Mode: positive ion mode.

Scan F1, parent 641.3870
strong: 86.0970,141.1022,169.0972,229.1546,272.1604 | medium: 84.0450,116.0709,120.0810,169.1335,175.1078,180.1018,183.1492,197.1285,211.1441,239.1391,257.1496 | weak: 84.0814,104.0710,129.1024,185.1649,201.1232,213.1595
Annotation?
Small ions: 169.1335 C9H17N2O+, 169.0972 C8H13N2O2+, 141.1022 C7H13N2O+, 120.0810 C8H10N+, 116.0709 C5H10NO2+, 104.0710 C4H10NO2+, 86.0970 C5H12N+, 84.0450 C4H6NO+. Tentative formulas, best first: C30H53N6O9+ (100% of fragment height). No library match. Retention time: 5.1 min.

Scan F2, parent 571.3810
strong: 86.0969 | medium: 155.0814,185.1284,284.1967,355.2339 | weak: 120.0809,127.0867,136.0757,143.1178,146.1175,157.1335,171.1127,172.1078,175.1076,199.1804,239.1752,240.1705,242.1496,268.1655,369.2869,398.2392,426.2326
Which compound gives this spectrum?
Small ions: 171.1127 C8H15N2O2+, 157.1335 C8H17N2O+, 155.0814 C7H11N2O2+, 143.1178 C7H15N2O+, 136.0757 C8H10NO+, 120.0809 C8H10N+, 86.0969 C5H12N+. Tentative formulas, best first: C27H51N6O7+ (96% of fragment height). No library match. Retention time: 5.2 min.

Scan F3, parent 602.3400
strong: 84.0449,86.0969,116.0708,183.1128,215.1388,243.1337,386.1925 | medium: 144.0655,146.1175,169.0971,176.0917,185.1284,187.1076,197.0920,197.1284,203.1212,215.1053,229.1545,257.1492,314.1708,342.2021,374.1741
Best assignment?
Peaks explained: 243.1337 C11H19N2O4+, 116.0708 C5H10NO2+. Best ion formula, uncertain: C27H48N5O10+. Retention time: 5.4 min.

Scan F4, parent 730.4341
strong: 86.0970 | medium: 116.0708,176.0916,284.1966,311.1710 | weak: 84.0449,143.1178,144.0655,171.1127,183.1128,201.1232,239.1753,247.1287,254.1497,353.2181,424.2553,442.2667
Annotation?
Small ions: 171.1127 C8H15N2O2+, 144.0655 C6H10NO3+, 143.1178 C7H15N2O+, 116.0708 C5H10NO2+, 86.0970 C5H12N+. No formula scored well. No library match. Retention time: 5.5 min.

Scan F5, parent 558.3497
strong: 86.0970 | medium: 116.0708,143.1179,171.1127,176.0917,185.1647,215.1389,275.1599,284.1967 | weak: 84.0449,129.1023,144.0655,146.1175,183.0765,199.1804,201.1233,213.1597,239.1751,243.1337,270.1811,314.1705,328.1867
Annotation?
Likely formula C26H47N5O8 ([M+H]+, ion C26H48N5O8+). A better scan would help confirm this. Retention time: 5.6 min.

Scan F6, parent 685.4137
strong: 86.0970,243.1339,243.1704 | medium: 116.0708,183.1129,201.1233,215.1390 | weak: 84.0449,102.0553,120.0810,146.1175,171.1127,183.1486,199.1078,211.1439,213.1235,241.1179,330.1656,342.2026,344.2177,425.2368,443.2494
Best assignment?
Small ions: 171.1127 C8H15N2O2+, 146.1175 C7H16NO2+, 120.0810 C8H10N+, 116.0708 C5H10NO2+, 86.0970 C5H12N+, 84.0449 C4H6NO+. No formula scored well. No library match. Retention time: 5.8 min.

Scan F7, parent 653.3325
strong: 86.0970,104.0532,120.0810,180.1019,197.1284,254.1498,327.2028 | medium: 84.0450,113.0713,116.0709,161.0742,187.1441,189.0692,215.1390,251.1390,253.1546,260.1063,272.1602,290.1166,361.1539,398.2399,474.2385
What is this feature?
Small ions: 120.0810 C8H10N+, 116.0709 C5H10NO2+, 113.0713 C5H9N2O+, 86.0970 C5H12N+, 84.0450 C4H6NO+. No formula scored well. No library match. Retention time: 5.8 min.

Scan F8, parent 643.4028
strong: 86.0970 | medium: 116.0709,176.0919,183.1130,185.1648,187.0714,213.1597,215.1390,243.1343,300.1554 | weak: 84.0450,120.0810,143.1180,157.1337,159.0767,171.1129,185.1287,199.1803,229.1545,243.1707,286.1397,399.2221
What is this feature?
Likely formula C30H54N6O9 ([M+H]+, ion C30H55N6O9+). Likely class: Carboxylic acids and derivatives. A better scan would help confirm this. Retention time: 5.9 min.

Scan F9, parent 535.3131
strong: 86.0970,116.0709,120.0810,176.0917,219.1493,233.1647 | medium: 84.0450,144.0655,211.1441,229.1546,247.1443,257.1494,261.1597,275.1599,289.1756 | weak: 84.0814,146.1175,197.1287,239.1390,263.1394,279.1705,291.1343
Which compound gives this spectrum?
Small ions: 146.1175 C7H16NO2+, 144.0655 C6H10NO3+, 120.0810 C8H10N+, 116.0709 C5H10NO2+, 86.0970 C5H12N+, 84.0450 C4H6NO+. No formula scored well. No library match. Retention time: 5.9 min.

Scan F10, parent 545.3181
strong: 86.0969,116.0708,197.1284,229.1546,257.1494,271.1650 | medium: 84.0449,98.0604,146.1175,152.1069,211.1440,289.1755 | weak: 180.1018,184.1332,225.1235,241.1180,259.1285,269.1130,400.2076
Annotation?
Likely formula C25H44N4O9 ([M+H]+, ion C25H45N4O9+). A better scan would help confirm this. Retention time: 6.0 min.

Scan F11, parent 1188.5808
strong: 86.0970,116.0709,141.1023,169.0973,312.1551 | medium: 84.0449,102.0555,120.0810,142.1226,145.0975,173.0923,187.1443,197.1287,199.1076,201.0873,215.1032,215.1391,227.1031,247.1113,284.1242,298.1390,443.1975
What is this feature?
Small ions: 173.0923 C7H13N2O3+, 169.0973 C8H13N2O2+, 145.0975 C6H13N2O2+, 141.1023 C7H13N2O+, 116.0709 C5H10NO2+, 102.0555 C4H8NO2+, 86.0970 C5H12N+, 84.0449 C4H6NO+. No formula scored well. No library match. Retention time: 6.0 min.

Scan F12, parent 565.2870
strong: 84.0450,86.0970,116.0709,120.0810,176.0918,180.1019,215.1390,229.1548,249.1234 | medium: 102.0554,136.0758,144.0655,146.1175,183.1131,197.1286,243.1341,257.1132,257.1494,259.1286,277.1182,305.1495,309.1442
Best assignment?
Main product ions: 116.0709 C5H10NO2+, 86.0970 C5H12N+. Likely formula C27H40N4O9 ([M+H]+, ion C27H41N4O9+). Retention time: 6.0 min.

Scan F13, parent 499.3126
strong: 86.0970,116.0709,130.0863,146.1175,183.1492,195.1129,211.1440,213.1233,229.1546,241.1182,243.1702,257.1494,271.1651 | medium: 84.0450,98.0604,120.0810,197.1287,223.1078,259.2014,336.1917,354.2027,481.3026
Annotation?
Losses from the precursor: H2O to 481.3026. Fragment formulas: 243.1702 C12H23N2O3+, 241.1182 C11H17N2O4+, 213.1233 C10H17N2O3+, 195.1129 C10H15N2O2+, 183.1492 C10H19N2O+, 86.0970 C5H12N+. Best ion formula, uncertain: C24H43N4O7+. Retention time: 6.0 min.

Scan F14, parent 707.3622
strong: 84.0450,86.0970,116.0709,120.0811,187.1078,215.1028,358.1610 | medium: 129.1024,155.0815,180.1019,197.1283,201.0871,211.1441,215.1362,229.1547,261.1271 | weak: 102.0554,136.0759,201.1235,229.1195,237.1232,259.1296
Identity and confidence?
Small ions: 155.0815 C7H11N2O2+, 136.0759 C8H10NO+, 129.1024 C6H13N2O+, 120.0811 C8H10N+, 116.0709 C5H10NO2+, 102.0554 C4H8NO2+, 86.0970 C5H12N+. No formula scored well. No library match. Retention time: 6.1 min.

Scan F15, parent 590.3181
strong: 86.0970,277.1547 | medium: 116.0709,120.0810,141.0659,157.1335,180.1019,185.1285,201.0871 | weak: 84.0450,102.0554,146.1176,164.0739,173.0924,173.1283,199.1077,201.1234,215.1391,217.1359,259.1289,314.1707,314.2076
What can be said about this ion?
Small ions: 173.1283 C8H17N2O2+, 173.0924 C7H13N2O3+, 157.1335 C8H17N2O+, 141.0659 C6H9N2O2+, 120.0810 C8H10N+, 116.0709 C5H10NO2+, 102.0554 C4H8NO2+, 86.0970 C5H12N+. Tentative formulas, best first: C29H44N5O8+ (93% of fragment height). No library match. Retention time: 6.1 min.

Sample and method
Source given for the study: environmental samples
MS platform: Q Exactive
Preparation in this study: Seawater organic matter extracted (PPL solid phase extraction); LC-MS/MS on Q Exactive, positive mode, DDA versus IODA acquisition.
Method: IODA acquisition, positive mode
Material: seawater dissolved organic matter
Study: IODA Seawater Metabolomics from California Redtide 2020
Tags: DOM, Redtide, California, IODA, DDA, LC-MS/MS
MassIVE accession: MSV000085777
